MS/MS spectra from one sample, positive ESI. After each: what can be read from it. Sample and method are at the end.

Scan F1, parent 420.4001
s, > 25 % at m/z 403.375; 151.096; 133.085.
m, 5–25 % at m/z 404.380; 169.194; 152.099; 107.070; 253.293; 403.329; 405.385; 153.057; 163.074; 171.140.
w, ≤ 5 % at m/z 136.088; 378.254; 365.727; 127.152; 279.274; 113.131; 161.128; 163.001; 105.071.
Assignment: Best ion formula, uncertain: C24H54NO4+. A better scan would help confirm this. Confidence 0.66. Retention 521 s.
Assigned peaks: 403.375: C24H51O4+ (NH3 lost); 169.194: C12H25+; 151.096: C6H15O4+; 113.131: C8H17+; 107.070: C4H11O3+
Structure candidates for C24H50O4 [M+NH4]+, most likely first: 2-[2-(2-octadecoxyethoxy)ethoxy]ethanol, CCCCCCCCCCCCCCCCCCOCCOCCOCCO 0.28; not listed 0.72

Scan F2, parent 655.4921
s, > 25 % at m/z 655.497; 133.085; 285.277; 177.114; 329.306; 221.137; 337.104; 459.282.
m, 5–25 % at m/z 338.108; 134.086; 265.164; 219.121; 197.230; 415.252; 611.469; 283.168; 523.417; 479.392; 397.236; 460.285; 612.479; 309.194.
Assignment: Best ion formula, uncertain: C34H71O11+. A better scan would help confirm this. Confidence 0.63. Retention 436 s.
Assigned peaks: 655.497: C34H71O11+ (precursor); 611.469: C32H67O10+ (C2H4O lost); 523.417: C28H59O8+ (C6H12O3 lost); 479.392: C26H55O7+ (C8H16O4 lost); 459.282: C20H43O11+ (C14H28 lost); 415.252: C18H39O10+; 397.236: C18H37O9+; 329.306: C20H41O3+; 285.277: C18H37O2+; 283.168: C19H23O2+; 265.164: C12H25O6+; 221.137: C10H21O5+; 219.121: C10H19O5+; 133.085: C6H13O3+
Structure candidates for C34H70O11 [M+H]+, most likely first: CCCCCCCCCCCCCCOCCOCCOCCOCCOCCOCCOCCOCCOCCOCCO 0.20; not listed 0.80

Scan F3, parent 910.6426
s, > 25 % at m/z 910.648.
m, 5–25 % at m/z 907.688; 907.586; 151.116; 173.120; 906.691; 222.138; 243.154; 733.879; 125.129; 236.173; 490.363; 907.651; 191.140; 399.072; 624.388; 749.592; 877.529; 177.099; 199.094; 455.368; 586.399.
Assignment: Best ion formula, uncertain: C54H88NO10+. This ion alone may not settle the call. Retention 506 s.

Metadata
Species: Homo sapiens
Acquired on: maXis
Study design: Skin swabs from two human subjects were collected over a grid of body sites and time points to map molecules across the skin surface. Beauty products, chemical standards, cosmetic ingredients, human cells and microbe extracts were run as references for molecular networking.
Material: skin swab
Study: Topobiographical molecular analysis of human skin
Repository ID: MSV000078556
